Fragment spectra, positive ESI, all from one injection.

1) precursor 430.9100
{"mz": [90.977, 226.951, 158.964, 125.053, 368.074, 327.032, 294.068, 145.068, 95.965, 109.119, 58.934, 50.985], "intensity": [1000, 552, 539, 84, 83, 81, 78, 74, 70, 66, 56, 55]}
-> Reads as inorganic or metal-containing ion. Elutes at 11.7 min.

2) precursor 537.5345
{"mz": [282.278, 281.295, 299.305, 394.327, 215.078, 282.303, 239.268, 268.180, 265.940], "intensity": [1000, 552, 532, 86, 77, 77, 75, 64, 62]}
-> [M+H]+ of C34H68N2O2; a weak lead is N-[2-(hexadecanoylamino)ethyl]hexadecanamide, CCCCCCCCCCCCCCCC(=O)NCCNC(=O)CCCCCCCCCCCCCCC or something close to it. Elutes at 11.4 min.
Possible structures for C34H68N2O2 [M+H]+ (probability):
N-[2-(hexadecanoylamino)ethyl]hexadecanamide, CCCCCCCCCCCCCCCC(=O)NCCNC(=O)CCCCCCCCCCCCCCC: 0.54
2-hexyl-N-[2-(2-hexyldecanoylamino)ethyl]decanamide, CCCCCCCCC(CCCCCC)C(=O)NCCNC(=O)C(CCCCCC)CCCCCCCC: 0.04
not listed: 0.42
Peaks:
299.305 C18H39N2O+
282.278 C18H36NO+
281.295 C18H37N2+

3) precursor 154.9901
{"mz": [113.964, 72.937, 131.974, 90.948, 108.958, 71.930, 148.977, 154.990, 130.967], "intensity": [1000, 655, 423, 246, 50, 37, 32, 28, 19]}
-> Reads as inorganic or metal-containing ion. Elutes at 9.1 min.

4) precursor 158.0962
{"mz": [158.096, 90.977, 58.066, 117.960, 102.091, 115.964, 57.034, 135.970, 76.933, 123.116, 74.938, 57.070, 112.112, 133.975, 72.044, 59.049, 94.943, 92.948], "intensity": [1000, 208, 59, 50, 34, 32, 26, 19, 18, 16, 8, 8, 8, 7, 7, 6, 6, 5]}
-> Reads as inorganic or metal-containing ion. This scan alone may not settle the call. Elutes at 9.0 min.

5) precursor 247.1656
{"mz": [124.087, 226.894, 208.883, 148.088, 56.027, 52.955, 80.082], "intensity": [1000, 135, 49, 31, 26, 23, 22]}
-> Composition C12H19N6+; not identified further. This scan alone may not settle the call. Elutes at 9.0 min.
Peaks:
124.087 C6H10N3+

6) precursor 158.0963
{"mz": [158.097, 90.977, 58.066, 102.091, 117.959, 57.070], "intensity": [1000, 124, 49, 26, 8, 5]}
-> Small ions: 58.066 C3H8N+. No formula scored well. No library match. Elutes at 9.5 min.

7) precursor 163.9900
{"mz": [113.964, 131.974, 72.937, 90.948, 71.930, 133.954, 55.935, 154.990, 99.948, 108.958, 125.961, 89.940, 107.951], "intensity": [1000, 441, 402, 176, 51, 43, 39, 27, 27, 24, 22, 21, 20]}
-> Reads as inorganic or metal-containing ion. Elutes at 9.2 min.

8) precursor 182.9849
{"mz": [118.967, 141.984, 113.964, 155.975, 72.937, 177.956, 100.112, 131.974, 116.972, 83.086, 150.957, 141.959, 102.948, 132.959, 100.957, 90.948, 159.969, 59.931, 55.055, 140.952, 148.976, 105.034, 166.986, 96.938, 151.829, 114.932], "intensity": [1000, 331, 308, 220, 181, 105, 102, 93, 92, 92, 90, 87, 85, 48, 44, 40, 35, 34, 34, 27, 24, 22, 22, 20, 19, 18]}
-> Reads as inorganic or metal-containing ion. Elutes at 9.0 min.

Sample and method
Species: Mus musculus
Mass spectrometer: Q Exactive
Extract: methanol-water (1:1)
Method: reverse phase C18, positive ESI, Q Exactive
Study: ABX 3D Mouse Plates 1-16
Tags: 3DMouse
Accession: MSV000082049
